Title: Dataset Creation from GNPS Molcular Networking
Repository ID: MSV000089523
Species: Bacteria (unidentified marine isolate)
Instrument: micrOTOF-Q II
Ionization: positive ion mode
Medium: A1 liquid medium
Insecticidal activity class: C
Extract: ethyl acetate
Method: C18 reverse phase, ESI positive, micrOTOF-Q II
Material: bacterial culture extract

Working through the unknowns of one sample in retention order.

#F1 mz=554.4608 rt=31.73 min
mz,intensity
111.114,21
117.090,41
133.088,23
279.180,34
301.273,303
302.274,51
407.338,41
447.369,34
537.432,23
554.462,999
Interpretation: Ion C29H64NO8+, likely [M+NH4]+ of C29H60O8; structure open. (p = 0.74).
Peak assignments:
  554.462 = precursor
  537.432 = C29H61O8+ (loss of NH3)
  407.338 = C22H47O6+ (loss of C7H17NO2)
  301.273 = C18H37O3+
  279.180 = C13H27O6+
  117.090 = C6H13O2+

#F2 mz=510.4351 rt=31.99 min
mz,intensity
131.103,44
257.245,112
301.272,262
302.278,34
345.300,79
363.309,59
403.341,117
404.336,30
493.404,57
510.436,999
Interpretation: Ion C27H60NO7+, likely [M+NH4]+ of C27H56O7; structure open.

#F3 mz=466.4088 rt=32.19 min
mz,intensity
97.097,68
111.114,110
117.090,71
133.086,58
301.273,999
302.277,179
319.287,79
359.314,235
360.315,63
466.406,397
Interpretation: Ion C25H56NO6+, likely [M+NH4]+ of C25H52O6; structure open. Much of the strong signal is not assigned to this ion.

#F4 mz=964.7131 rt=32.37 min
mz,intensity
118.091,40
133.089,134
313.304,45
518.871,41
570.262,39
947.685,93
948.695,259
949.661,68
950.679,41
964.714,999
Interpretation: Precursor loses NH3 to 947.685.

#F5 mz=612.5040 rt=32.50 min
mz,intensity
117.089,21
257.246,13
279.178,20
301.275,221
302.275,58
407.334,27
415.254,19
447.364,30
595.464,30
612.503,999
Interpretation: Tentative composition C32H70NO9+. (p = 0.69).
Peak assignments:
  612.503 = precursor
  407.334 = C22H47O6+
  279.178 = C13H27O6+
  257.246 = C16H33O2+
  117.089 = C6H13O2+

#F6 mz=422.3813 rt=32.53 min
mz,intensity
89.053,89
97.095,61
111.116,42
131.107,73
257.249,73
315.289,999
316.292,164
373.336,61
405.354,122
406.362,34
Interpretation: Ion C23H52NO5+, likely [M+NH4]+ of C23H48O5; structure open. Much of the strong signal is not assigned to this ion.

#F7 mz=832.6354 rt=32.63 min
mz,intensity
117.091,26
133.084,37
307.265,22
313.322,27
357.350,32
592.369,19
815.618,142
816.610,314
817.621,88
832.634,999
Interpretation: Ion C42H90NO14+, likely [M+NH4]+ of C42H86O14; structure open.

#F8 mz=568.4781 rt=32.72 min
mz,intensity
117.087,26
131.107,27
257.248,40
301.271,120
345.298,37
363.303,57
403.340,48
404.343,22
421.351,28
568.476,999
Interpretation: Ion C30H66NO8+, likely [M+NH4]+ of C30H62O8; structure open. Class: Organooxygen compounds. (p = 0.81).
Peak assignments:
  568.476 = precursor
  421.351 = C23H49O6+ (loss of C7H17NO2)
  301.271 = C18H37O3+
  257.248 = C16H33O2+
  131.107 = C7H15O2+

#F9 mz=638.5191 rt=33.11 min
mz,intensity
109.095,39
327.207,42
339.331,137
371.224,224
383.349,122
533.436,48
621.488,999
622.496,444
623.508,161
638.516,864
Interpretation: Ion C34H72NO9+, likely [M+NH4]+ of C34H68O9; structure open. (p = 0.83).
Chance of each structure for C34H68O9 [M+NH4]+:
  CCCCCCCCC=CCCCCCCCCOCCOCCOCCOCCOCCOCCOCCOCCO (0.40)
  something else (0.60)
Peak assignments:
  638.516 = precursor
  621.488 = C34H69O9+ (loss of NH3)
  533.436 = C30H61O7+ (loss of C4H11NO2)
  371.224 = C16H35O9+

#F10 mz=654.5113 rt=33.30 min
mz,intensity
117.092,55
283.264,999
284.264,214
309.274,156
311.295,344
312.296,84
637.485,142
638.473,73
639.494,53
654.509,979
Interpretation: Tentatively CCCCCCCCCCCCCCCCCC(=O)OCCOCCOCCOCCOCCOCCOCCOCCO or a related isomer (C34H68O10, [M+NH4]+). Class: Fatty Acyls. This scan alone may not settle the call. (p = 0.62).
Chance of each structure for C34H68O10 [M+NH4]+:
  CCCCCCCCCCCCCCCCCC(=O)OCCOCCOCCOCCOCCOCCOCCOCCO (0.62)
  something else (0.38)
Peak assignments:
  654.509 = precursor
  638.473 = C33H68NO10+ (loss of CH4)
  637.485 = C34H69O10+ (loss of NH3)
  311.295 = C20H39O2+
  309.274 = C20H37O2+
  283.264 = C18H35O2+
  117.092 = C6H13O2+

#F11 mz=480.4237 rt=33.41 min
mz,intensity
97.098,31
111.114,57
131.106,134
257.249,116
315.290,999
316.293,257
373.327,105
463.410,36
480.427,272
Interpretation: Tentative composition C26H58NO6+. Much of the strong signal is not assigned to this ion.

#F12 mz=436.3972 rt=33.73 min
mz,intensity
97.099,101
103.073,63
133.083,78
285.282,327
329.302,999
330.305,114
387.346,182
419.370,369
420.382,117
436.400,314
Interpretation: Ion C24H54NO5+, likely [M+NH4]+ of C24H50O5; structure open. Much of the strong signal is not assigned to this ion.

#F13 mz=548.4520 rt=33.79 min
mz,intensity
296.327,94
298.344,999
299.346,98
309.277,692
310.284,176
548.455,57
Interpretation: Tentative formulas, best first: C34H62NO2S+ 0.12.

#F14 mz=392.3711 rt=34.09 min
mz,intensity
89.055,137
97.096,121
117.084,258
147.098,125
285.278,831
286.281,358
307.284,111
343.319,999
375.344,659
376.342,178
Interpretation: Precursor loses NH3 to 375.344.

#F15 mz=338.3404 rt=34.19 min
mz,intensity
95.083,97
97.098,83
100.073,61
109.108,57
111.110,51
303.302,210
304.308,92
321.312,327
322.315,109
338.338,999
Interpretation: Tentative composition C22H44NO+. Class: Fatty Acyls. (p = 0.81).
Peak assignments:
  338.338 = precursor
  321.312 = C22H41O+ (loss of NH3)
  303.302 = C22H39+ (loss of H2O + NH3)

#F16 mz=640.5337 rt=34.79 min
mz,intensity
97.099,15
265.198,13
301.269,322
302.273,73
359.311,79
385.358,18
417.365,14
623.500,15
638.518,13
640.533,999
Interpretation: Tentative composition C34H74NO9+. (p = 0.66).
Peak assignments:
  640.533 = precursor
  623.500 = C34H71O9+ (loss of NH3)
  301.269 = C18H37O3+
  265.198 = C13H29O5+
  97.099 = C7H13+
